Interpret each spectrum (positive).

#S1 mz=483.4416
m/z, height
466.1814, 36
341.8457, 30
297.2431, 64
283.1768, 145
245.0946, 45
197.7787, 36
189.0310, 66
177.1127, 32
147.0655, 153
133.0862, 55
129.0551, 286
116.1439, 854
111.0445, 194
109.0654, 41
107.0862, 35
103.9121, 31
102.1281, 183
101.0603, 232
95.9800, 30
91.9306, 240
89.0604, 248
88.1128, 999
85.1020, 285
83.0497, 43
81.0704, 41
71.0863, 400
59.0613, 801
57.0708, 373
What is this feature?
Ion formula probably C30H59O4+. This scan alone may not settle the call. Some main peaks are unassigned, so the spectrum may be mixed. Eluted at 2.5 min.

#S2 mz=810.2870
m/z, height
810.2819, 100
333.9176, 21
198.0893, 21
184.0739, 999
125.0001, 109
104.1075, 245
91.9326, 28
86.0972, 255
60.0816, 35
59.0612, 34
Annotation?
By mass alone: 104.1075 C5H14NO+, 86.0972 C5H12N+. Eluted at 2.5 min.

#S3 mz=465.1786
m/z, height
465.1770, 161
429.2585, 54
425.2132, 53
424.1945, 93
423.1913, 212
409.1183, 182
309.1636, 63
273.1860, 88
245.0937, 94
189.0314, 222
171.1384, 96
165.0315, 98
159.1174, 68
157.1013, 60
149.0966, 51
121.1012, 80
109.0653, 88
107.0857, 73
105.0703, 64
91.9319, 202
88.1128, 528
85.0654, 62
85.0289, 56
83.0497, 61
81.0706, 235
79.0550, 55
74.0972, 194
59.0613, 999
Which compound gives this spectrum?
Losses from the precursor: C4H8 to 409.1183. By mass alone: 159.1174 C12H15+, 157.1013 C12H13+, 121.1012 C9H13+, 107.0857 C8H11+, 105.0703 C8H9+, 88.1128 C5H14N+, 85.0289 C4H5O2+, 81.0706 C6H9+, 79.0550 C6H7+, 74.0972 C4H12N+, 59.0613 C2H7N2+. Eluted at 2.5 min.

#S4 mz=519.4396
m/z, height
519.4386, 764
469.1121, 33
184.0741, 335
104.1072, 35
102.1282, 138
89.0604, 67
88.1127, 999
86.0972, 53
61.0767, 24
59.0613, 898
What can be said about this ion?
By mass alone: 102.1282 C6H16N+, 89.0604 C4H9O2+, 88.1127 C5H14N+, 86.0972 C5H12N+, 59.0613 C2H7N2+. Eluted at 2.5 min.

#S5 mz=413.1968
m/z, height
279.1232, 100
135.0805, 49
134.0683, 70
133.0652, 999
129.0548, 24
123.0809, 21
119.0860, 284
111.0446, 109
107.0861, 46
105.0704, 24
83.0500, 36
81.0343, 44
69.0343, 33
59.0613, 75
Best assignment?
Ion C24H29O6+, likely [M+H]+ of C24H28O6; structure open. This scan alone may not settle the call. Eluted at 2.5 min.
Assigned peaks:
  279.1232 C15H19O5+ (C9H10O lost)
  135.0805 C9H11O+
  133.0652 C9H9O+
  119.0860 C9H11+
  111.0446 C6H7O2+
  107.0861 C8H11+
  81.0343 C5H5O+

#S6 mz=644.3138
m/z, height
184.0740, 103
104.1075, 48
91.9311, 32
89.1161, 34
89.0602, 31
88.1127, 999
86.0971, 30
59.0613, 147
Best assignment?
By mass alone: 88.1127 C5H14N+, 59.0613 C2H7N2+. Eluted at 2.5 min.

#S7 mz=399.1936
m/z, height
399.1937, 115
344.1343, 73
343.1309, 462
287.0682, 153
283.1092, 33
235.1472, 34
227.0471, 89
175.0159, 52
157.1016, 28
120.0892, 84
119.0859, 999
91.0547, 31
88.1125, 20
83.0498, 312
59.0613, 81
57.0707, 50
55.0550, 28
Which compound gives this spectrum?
Losses from the precursor: C4H8 to 343.1309. By mass alone: 119.0859 C9H11+, 59.0613 C2H7N2+, 57.0707 C4H9+. Eluted at 2.5 min.

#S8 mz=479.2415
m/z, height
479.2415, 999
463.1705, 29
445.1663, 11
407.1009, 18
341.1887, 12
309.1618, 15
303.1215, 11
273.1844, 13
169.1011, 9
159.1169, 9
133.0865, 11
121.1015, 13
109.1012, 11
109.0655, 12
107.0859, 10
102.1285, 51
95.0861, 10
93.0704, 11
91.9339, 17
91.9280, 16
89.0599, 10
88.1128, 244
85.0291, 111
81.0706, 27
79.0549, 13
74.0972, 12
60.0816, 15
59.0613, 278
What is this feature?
By mass alone: 102.1285 C6H16N+, 88.1128 C5H14N+, 85.0291 C4H5O2+, 81.0706 C6H9+, 60.0816 C3H10N+, 59.0613 C2H7N2+. Eluted at 2.5 min.

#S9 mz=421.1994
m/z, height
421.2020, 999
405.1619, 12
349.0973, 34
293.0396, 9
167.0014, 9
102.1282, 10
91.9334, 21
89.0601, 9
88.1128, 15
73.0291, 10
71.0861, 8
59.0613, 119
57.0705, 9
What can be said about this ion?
Ranked ion formulas (unconfirmed): C22H30KN4O2+, score 0.62. The first would be C22H30N4O2 as [M+K]+. If C22H30KN4O2+: fragments: 102.1282 C6H16N+, 88.1128 C5H14N+, 73.0291 C3H5O2+, 71.0861 C5H11+, 59.0613 C2H7N2+, 57.0705 C4H9+. Eluted at 2.5 min.

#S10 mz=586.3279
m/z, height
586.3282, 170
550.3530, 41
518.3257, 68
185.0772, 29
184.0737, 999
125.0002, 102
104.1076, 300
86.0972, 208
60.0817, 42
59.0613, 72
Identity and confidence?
By mass alone: 104.1076 C5H14NO+, 86.0972 C5H12N+, 59.0613 C2H7N2+. Ranked ion formulas (unconfirmed): C25H53N3O8PS+, score 0.12. Eluted at 2.5 min.

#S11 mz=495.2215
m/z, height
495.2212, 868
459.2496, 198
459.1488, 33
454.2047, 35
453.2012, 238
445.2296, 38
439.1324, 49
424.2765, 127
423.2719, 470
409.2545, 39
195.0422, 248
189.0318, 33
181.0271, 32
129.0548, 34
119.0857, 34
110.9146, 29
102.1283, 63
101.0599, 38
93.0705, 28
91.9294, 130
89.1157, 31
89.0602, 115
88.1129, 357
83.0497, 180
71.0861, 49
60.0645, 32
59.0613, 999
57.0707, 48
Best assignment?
By mass alone: 102.1283 C6H16N+, 89.0602 C4H9O2+, 88.1129 C5H14N+, 59.0613 C2H7N2+. Eluted at 2.6 min.

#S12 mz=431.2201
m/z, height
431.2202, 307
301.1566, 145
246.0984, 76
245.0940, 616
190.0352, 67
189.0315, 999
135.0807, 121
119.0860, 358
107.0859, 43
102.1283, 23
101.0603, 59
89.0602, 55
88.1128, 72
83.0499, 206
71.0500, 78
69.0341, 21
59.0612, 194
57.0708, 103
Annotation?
By mass alone: 119.0860 C9H11+, 89.0602 C4H9O2+, 88.1128 C5H14N+, 71.0500 C4H7O+, 59.0612 C2H7N2+, 57.0708 C4H9+. Eluted at 2.6 min.

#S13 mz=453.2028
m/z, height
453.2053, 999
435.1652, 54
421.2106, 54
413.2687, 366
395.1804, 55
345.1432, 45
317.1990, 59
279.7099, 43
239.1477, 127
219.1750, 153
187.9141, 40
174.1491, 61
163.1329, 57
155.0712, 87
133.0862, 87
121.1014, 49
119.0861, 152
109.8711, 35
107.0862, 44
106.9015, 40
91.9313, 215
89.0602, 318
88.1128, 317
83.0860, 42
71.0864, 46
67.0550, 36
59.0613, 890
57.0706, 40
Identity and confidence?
By mass alone: 163.1329 C8H19O3+, 121.1014 C9H13+, 119.0861 C9H11+, 89.0602 C4H9O2+, 88.1128 C5H14N+, 71.0864 C5H11+, 59.0613 C2H7N2+. Eluted at 2.6 min.

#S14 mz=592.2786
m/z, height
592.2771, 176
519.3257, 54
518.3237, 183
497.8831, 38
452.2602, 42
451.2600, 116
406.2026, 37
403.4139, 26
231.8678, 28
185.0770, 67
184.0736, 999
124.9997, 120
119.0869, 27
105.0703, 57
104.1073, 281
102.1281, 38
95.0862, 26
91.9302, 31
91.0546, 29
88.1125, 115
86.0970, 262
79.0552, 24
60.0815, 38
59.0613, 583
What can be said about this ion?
Losses from the precursor: C2H8NO4P to 451.2600. By mass alone: 105.0703 C8H9+, 104.1073 C5H14NO+, 88.1125 C5H14N+, 86.0970 C5H12N+, 59.0613 C2H7N2+. Eluted at 2.6 min.

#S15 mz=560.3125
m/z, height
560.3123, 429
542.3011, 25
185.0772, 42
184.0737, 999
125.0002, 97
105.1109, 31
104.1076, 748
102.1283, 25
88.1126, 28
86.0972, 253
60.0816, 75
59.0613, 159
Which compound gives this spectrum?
By mass alone: 104.1076 C5H14NO+, 86.0972 C5H12N+, 60.0816 C3H10N+, 59.0613 C2H7N2+. Eluted at 2.6 min.

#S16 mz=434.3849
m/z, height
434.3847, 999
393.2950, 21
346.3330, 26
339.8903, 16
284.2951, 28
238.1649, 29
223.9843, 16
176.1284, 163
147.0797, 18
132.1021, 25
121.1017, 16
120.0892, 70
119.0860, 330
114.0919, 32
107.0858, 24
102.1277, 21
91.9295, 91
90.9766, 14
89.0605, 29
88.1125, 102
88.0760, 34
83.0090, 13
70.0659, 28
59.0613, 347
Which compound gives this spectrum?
By mass alone: 119.0860 C9H11+, 107.0858 C8H11+, 102.1277 C6H16N+, 89.0605 C4H9O2+, 88.1125 C5H14N+, 88.0760 C4H10NO+, 70.0659 C4H8N+, 59.0613 C2H7N2+. Eluted at 2.6 min.

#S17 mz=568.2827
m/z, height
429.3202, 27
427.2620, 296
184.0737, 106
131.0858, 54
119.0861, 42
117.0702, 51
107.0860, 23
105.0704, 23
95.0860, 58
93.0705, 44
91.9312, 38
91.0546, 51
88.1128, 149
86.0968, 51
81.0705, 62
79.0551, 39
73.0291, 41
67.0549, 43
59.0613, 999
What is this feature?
By mass alone: 131.0858 C10H11+, 117.0702 C9H9+, 95.0860 C7H11+, 91.0546 C7H7+, 88.1128 C5H14N+, 86.0968 C5H12N+, 81.0705 C6H9+, 59.0613 C2H7N2+. Eluted at 2.6 min.

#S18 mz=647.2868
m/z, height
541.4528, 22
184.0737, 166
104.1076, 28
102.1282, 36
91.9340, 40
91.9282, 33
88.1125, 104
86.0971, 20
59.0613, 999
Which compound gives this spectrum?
By mass alone: 88.1125 C5H14N+, 59.0613 C2H7N2+. Eluted at 2.6 min.

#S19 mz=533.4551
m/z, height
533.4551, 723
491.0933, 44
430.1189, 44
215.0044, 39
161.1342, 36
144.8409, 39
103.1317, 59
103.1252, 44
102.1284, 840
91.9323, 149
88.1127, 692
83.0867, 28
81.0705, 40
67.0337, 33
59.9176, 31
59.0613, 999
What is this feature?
Composition C32H62NaO4+; not identified further. Another ion of the same compound would help confirm this. Some main peaks are unassigned, so the spectrum may be mixed. Eluted at 2.6 min.

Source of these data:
Species: Homo sapiens
MS platform: Q-Exactive
Preparation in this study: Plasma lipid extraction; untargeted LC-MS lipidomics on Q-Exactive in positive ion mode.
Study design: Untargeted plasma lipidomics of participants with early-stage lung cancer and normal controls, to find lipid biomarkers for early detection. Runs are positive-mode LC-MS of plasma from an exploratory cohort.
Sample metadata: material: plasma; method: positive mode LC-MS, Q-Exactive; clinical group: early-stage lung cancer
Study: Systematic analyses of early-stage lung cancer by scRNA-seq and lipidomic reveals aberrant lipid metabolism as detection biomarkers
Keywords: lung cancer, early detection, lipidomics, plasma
